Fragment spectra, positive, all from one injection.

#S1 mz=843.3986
- 843.397/1.00 C41H56N8NaO10+ precursor
- 771.415/0.04
- 229.156/0.03
- 230.112/0.03
- 245.111/0.03
- 360.188/0.03
- 772.412/0.02
- 183.149/0.02 C10H19N2O+
- 169.134/0.02 C9H17N2O+
- 244.127/0.02
- 326.210/0.02
- 773.416/0.02
- 815.382/0.02
- 304.168/0.02
- 824.442/0.02
- 209.086/0.01
- 430.179/0.01
- 269.156/0.01
- 427.269/0.01
- 357.175/0.01
- 584.309/0.01
- 214.128/0.01
Interpretation: Likely formula C41H56N8O10 ([M+Na]+, ion C41H56N8NaO10+). Another ion of the same compound would help confirm this. (p = 0.74). tR 4.5 min.

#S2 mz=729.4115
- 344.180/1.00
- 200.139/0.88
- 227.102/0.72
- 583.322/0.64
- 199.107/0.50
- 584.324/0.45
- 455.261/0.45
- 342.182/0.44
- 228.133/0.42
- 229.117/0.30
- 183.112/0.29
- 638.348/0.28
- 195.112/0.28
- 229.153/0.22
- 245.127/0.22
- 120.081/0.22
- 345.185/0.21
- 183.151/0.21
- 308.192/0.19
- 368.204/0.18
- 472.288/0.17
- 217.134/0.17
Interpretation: Losses from the precursor: C3H9NO2 to 638.348. No formula scored well. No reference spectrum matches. tR 4.5 min.

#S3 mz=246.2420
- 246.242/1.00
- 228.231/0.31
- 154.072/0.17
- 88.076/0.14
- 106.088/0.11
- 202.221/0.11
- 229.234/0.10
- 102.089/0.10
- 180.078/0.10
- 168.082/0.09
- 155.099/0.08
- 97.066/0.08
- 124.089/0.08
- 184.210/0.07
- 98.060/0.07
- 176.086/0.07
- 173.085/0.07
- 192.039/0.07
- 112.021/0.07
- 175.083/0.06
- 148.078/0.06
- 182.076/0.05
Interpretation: Tentative composition C14H32NO2+. tR 4.6 min.

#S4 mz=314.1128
- 185.071/1.00 C11H9N2O+
- 167.059/0.85 C11H7N2+
- 195.055/0.26 C12H7N2O+
- 213.065/0.20 C12H9N2O2+
- 186.074/0.19
- 140.049/0.16 C10H6N+
- 185.102/0.10
- 268.106/0.09 C15H14N3O2+
- 168.062/0.09
- 214.064/0.09
- 296.102/0.08 C16H14N3O3+
- 196.055/0.08
- 298.070/0.07
- 273.132/0.07
- 250.099/0.07 C15H12N3O+
- 211.089/0.07 C13H11N2O+
- 266.126/0.06
- 267.140/0.06
- 251.100/0.06
- 270.068/0.06
- 271.152/0.06
- 194.070/0.05 C12H8N3+
Interpretation: Tentatively CC(O)C(NC(=O)c1cc2c(cn1)[nH]c1ccccc12)C(=O)O (C16H15N3O4, [M+H]+). (p = 0.58). tR 4.6 min.
Ranked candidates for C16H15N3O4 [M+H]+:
  58% CC(O)C(NC(=O)c1cc2c(cn1)[nH]c1ccccc12)C(=O)O
  4% CC(O)C(NC(=O)c1nccc2c1[nH]c1ccccc12)C(=O)O (in silico)
  38% something else

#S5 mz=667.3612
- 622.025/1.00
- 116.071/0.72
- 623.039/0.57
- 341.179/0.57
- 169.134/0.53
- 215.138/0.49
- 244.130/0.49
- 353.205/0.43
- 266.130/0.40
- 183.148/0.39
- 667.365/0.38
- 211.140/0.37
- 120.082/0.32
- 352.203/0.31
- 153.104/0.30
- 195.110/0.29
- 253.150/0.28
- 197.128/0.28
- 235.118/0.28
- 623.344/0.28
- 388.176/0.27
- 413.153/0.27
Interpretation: Tentative composition C34H48N7O7+. The selected precursor is its M+1 isotope peak. (p = 0.65). tR 4.7 min.

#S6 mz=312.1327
- 185.071/1.00 C11H9N2O+
- 167.060/0.63 C11H7N2+
- 273.132/0.41
- 213.066/0.27 C12H9N2O2+
- 206.056/0.25 C9H8N3O3+
- 178.062/0.22 C8H8N3O2+
- 195.056/0.20 C12H7N2O+
- 188.044/0.19 C9H6N3O2+
- 266.128/0.16 C16H16N3O+
- 168.064/0.16
- 227.116/0.12 C14H15N2O+
- 140.048/0.11
- 186.077/0.11
- 298.045/0.10
- 116.071/0.09 C5H10NO2+
- 110.069/0.08
- 189.052/0.08
- 196.063/0.08
- 301.134/0.07
- 144.064/0.06 C6H10NO3+
- 132.055/0.06 C7H6N3+
- 160.050/0.06 C8H6N3O+
Interpretation: Tentatively CC(C)C(NC(=O)c1cc2c(cn1)[nH]c1ccccc12)C(=O)O (C17H17N3O3, [M+H]+). (p = 0.69). tR 4.7 min.
Ranked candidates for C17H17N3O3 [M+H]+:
  69% CC(C)C(NC(=O)c1cc2c(cn1)[nH]c1ccccc12)C(=O)O
  31% something else

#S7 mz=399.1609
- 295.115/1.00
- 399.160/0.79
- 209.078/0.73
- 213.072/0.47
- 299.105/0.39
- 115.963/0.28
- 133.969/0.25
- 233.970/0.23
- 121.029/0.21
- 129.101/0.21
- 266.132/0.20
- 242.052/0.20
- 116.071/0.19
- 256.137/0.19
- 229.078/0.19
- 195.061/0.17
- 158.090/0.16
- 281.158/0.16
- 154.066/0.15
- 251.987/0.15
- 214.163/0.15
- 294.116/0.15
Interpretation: Low-mass fragments fit 116.071 C5H10NO2+. No formula scored well. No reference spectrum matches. tR 4.7 min.

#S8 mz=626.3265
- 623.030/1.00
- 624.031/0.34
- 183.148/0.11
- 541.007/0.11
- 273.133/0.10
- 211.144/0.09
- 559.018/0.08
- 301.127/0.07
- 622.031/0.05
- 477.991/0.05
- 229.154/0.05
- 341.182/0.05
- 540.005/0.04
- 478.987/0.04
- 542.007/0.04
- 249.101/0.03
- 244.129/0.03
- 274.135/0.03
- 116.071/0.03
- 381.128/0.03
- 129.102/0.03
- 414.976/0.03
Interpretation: Likely formula C31H43N7O7 ([M+H]+, ion C31H44N7O7+). Some main peaks are unassigned, so the spectrum may be mixed. tR 4.7 min.

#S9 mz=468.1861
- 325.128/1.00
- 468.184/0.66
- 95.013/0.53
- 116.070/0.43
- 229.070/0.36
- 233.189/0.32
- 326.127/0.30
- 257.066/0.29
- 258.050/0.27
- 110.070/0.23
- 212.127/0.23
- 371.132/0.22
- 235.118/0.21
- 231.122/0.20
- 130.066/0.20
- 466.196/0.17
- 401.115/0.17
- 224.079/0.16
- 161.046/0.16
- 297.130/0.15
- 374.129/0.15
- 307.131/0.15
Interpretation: Low-mass fragments fit 116.070 C5H10NO2+. No formula scored well. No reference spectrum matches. tR 4.7 min.

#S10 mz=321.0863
- 247.087/1.00 C16H11N2O+
- 303.075/0.30 C18H11N2O3+
- 248.088/0.19
- 275.083/0.08 C17H11N2O2+
- 257.072/0.05 C17H9N2O+
- 304.080/0.05
- 321.084/0.04 C18H13N2O4+ precursor
- 219.090/0.03
- 229.076/0.03
- 249.090/0.02
- 276.084/0.02
- 116.074/0.01
- 157.071/0.01
- 260.109/0.01
- 110.073/0.01
- 105.070/0.01
Interpretation: Likely formula C18H12N2O4 ([M+H]+, ion C18H13N2O4+). (p = 0.73). tR 4.7 min.

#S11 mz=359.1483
- 91.054/1.00 C7H7+
- 107.051/0.12
- 92.058/0.10
- 105.034/0.09 C7H5O+
- 299.178/0.08
- 357.261/0.08
- 129.056/0.07 C6H9O3+
- 111.048/0.07
- 192.067/0.07
- 161.077/0.07
- 128.059/0.07
- 196.096/0.07
- 272.100/0.07
- 201.076/0.06 C9H13O5+
- 228.084/0.05
- 137.072/0.05
- 205.098/0.05
- 79.053/0.05 C6H7+
- 167.104/0.05
- 87.055/0.05
- 151.078/0.05
- 342.130/0.05
Interpretation: Likely formula C20H22O6 ([M+H]+, ion C20H23O6+). A better scan would help confirm this. (p = 0.88). tR 4.8 min.
Ranked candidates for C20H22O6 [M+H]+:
  29% OCC1OC(c2ccccc2)OC2C(CO)OC(c3ccccc3)OC12
  22% OCC(O)C1OC(c2ccccc2)OC2COC(c3ccccc3)OC21
  3% OC1C(OCc2ccccc2)OC2COC(c3ccccc3)OC2C1O
  46% something else

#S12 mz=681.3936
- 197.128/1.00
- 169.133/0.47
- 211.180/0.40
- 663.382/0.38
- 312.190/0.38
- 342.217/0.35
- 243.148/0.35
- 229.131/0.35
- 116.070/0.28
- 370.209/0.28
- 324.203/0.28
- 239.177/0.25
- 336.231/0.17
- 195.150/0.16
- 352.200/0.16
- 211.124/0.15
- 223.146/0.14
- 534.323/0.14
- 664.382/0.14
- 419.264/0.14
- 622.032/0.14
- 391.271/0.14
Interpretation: Losses from the precursor: H2O to 663.382. Low-mass fragments fit 116.070 C5H10NO2+. Ranked ion formulas (unconfirmed): C35H57N2O11+, score 0.09. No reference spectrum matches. tR 4.9 min.

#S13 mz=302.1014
- 137.059/1.00 C8H9O2+
- 120.044/0.92 C7H6NO+
- 165.053/0.32 C9H9O3+
- 138.059/0.23
- 201.142/0.10
- 94.046/0.09
- 107.052/0.09
- 121.028/0.08 C7H5O2+
- 92.051/0.07 C6H6N+
- 129.103/0.07
- 196.075/0.07 C13H10NO+
- 142.064/0.06 C10H8N+
- 188.072/0.06 C11H10NO2+
- 138.023/0.05
- 157.100/0.05 C12H13+
- 81.077/0.05
- 224.079/0.05
- 105.069/0.05 C8H9+
- 131.074/0.05
- 235.065/0.05
- 273.163/0.05
- 119.093/0.05
Interpretation: Likely formula C16H15NO5 ([M+H]+, ion C16H16NO5+). (p = 0.81). tR 4.9 min.
Ranked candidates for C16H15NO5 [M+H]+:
  8% 2-[2-(3,5-dihydroxyphenyl)propanoylamino]benzoic acid, CC(C(=O)Nc1ccccc1C(=O)O)c1cc(O)cc(O)c1
  5% COc1ccc(OCC(=O)Nc2ccc(C(=O)O)cc2)cc1
  87% something else

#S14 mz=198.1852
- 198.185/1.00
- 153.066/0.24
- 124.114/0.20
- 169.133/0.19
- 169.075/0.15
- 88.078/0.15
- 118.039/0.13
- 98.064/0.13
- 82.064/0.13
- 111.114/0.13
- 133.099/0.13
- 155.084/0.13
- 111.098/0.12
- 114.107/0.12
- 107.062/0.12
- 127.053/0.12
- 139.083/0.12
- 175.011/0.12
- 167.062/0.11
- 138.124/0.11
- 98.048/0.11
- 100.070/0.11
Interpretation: Tentative composition C12H24NO+. A better scan would help confirm this. Some main peaks are unassigned, so the spectrum may be mixed. tR 4.9 min.

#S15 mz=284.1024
- 167.060/1.00 C11H7N2+
- 185.071/0.61 C11H9N2O+
- 238.099/0.17 C14H12N3O+
- 168.063/0.15
- 213.065/0.15 C12H9N2O2+
- 140.050/0.12 C10H6N+
- 195.054/0.07 C12H7N2O+
- 186.074/0.07
- 239.097/0.03
- 196.055/0.02
- 141.050/0.02
- 194.073/0.02
- 181.074/0.02
- 121.029/0.01
- 214.068/0.01
- 110.070/0.01
- 166.054/0.01
- 184.045/0.01
- 187.071/0.01
- 213.102/0.01
- 95.062/0.01
- 166.943/0.01
Interpretation: Tentatively 2-(9H-pyrido[3,4-b]indole-3-carbonylamino)propanoic acid, CC(NC(=O)c1cc2c(cn1)[nH]c1ccccc12)C(=O)O (C15H13N3O3, [M+H]+). Class: Indoles and derivatives. (p = 0.51). tR 4.9 min.
Ranked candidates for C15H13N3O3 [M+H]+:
  51% 2-(9H-pyrido[3,4-b]indole-3-carbonylamino)propanoic acid, CC(NC(=O)c1cc2c(cn1)[nH]c1ccccc12)C(=O)O
  8% CC(NC(=O)c1nccc2c1[nH]c1ccccc12)C(=O)O (in silico)
  41% something else

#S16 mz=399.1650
- 266.127/1.00 C16H16N3O+
- 213.065/0.25 C12H9N2O2+
- 185.071/0.23 C11H9N2O+
- 267.131/0.21
- 167.059/0.20 C11H7N2+
- 248.116/0.12
- 115.958/0.08
- 195.057/0.07 C12H7N2O+
- 214.061/0.05 C11H8N3O2+
- 266.174/0.05
- 186.075/0.05
- 232.069/0.04 C11H10N3O3+
- 241.091/0.04 C9H13N4O4+
- 249.101/0.04
- 268.129/0.04
- 298.097/0.04
- 181.074/0.04
- 288.931/0.04
- 133.969/0.03
- 331.211/0.03
- 110.072/0.03
- 314.205/0.03
Interpretation: Likely formula C20H22N4O5 ([M+H]+, ion C20H23N4O5+). A better scan would help confirm this. (p = 0.92). tR 4.9 min.
Ranked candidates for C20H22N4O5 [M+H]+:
  18% CC(C)C(NC(=O)c1cc2c(cn1)[nH]c1ccccc12)C(=O)NC(CO)C(=O)O (in silico)
  82% something else

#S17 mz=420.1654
- 231.124/1.00 C12H15N4O+
- 175.061/0.58 C8H7N4O+
- 261.078/0.45 C15H9N4O+
- 164.049/0.39
- 374.158/0.31 C21H20N5O2+
- 420.161/0.29
- 232.117/0.25
- 257.105/0.23
- 146.036/0.23 C7H4N3O+
- 86.095/0.22 C5H12N+
- 176.065/0.21
- 276.124/0.20
- 211.094/0.19
- 229.107/0.18 C12H13N4O+
- 372.082/0.18
- 219.043/0.17
- 275.115/0.17
- 303.116/0.17 C19H15N2O2+
- 314.131/0.16 C20H16N3O+
- 129.105/0.16
- 223.089/0.16 C14H11N2O+
- 279.077/0.16 C16H11N2O3+
Interpretation: Likely formula C22H21N5O4 ([M+H]+, ion C22H22N5O4+). A better scan would help confirm this. (p = 0.75). tR 4.9 min.

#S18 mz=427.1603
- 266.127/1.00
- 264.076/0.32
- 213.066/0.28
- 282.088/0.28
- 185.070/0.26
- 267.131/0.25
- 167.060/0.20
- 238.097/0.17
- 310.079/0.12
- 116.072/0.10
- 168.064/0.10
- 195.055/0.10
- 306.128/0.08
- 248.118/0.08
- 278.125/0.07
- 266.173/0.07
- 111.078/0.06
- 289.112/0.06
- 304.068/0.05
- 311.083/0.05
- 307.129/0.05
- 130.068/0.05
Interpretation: Low-mass fragments fit 116.072 C5H10NO2+. Ranked ion formulas (unconfirmed): C21H23N4O6+, score 0.16. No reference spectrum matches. tR 5.0 min.

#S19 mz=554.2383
- 264.113/1.00 C16H14N3O+
- 292.106/0.65
- 265.115/0.22
- 213.065/0.11
- 195.056/0.08 C12H7N2O+
- 293.110/0.08
- 110.073/0.08
- 211.146/0.07 C11H19N2O2+
- 167.064/0.06
- 183.149/0.05 C10H19N2O+
- 185.074/0.05
- 266.124/0.05 C11H16N5O3+
- 116.074/0.04
- 324.141/0.04 C23H18NO+
- 234.127/0.04 C17H16N+
- 437.165/0.04
- 263.132/0.04
- 217.133/0.04
- 322.140/0.03
- 180.025/0.03
- 196.096/0.03
- 351.124/0.03
Interpretation: Tentative composition C31H32N5O5+. (p = 0.53). tR 5.1 min.

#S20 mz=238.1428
- 178.123/1.00 C11H16NO+
- 136.111/0.54 C9H14N+
- 148.076/0.32 C9H10NO+
- 108.082/0.24 C7H10N+
- 179.126/0.20
- 119.086/0.18 C9H11+
- 238.145/0.17 C13H20NO3+ precursor
- 135.105/0.16
- 162.094/0.12
- 150.130/0.12 C10H16N+
- 120.079/0.11 C8H10N+
- 109.066/0.11 C7H9O+
- 106.075/0.08
- 139.102/0.08
- 192.135/0.07
- 109.103/0.07 C8H13+
- 107.068/0.07
- 123.052/0.07
- 94.045/0.07
- 151.156/0.07
- 176.149/0.07
- 111.990/0.07
Interpretation: Tentative composition C13H20NO3+. (p = 0.80). tR 5.1 min.

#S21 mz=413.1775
- 213.067/1.00 C12H9N2O2+
- 266.126/0.80
- 309.128/0.63
- 185.072/0.49 C11H9N2O+
- 252.075/0.47 C14H10N3O2+
- 267.135/0.44
- 280.143/0.36 C17H18N3O+
- 167.059/0.34 C11H7N2+
- 268.106/0.27
- 413.179/0.27 C21H25N4O5+ precursor
- 120.083/0.25
- 186.071/0.23
- 296.125/0.23
- 295.194/0.23 C18H23N4+
- 278.083/0.21 C17H12NO3+
- 211.135/0.21
- 248.116/0.21
- 310.129/0.20
- 294.127/0.19 C17H16N3O2+
- 269.113/0.18 C12H17N2O5+
- 270.078/0.17 C15H12NO4+
- 313.120/0.17 C17H17N2O4+
Interpretation: Tentatively CC(C)C(NC(=O)c1cc2c(cn1)[nH]c1ccccc12)C(=O)NC(C(=O)O)C(C)O or a related isomer (C21H24N4O5, [M+H]+). A better scan would help confirm this. (p = 0.58). tR 5.1 min.
Ranked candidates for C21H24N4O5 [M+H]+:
  58% CC(C)C(NC(=O)c1cc2c(cn1)[nH]c1ccccc12)C(=O)NC(C(=O)O)C(C)O
  42% something else

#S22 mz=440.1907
- 280.143/1.00
- 281.146/0.26
- 185.070/0.24 C11H9N2O+
- 213.067/0.18
- 167.060/0.15 C11H7N2+
- 308.140/0.12 C18H18N3O2+
- 195.056/0.10 C12H7N2O+
- 146.060/0.09 C9H8NO+
- 129.102/0.09 C6H13N2O+
- 212.084/0.06
- 161.097/0.06 C11H13O+
- 278.149/0.06
- 274.152/0.06
- 211.141/0.06
- 296.101/0.05
- 120.081/0.05 C8H10N+
- 224.078/0.05 C8H10N5O3+
- 423.151/0.05
- 169.070/0.04
- 217.108/0.04
- 84.078/0.04
- 60.084/0.04
Interpretation: Likely formula C22H25N5O5 ([M+H]+, ion C22H26N5O5+). A better scan would help confirm this. (p = 0.74). tR 5.1 min.
Ranked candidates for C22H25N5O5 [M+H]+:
  13% CC(C)CC(NC(=O)c1cc2c(cn1)[nH]c1ccccc12)C(=O)NC(CC(N)=O)C(=O)O (in silico)
  87% something else

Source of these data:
Source given for the study: environmental samples
MS platform: maXis
Preparation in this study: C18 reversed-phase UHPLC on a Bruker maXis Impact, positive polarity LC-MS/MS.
Material: bacterial isolate
Setting: cave
Dataset: Cave Bacteria Metabolic Profiling
MassIVE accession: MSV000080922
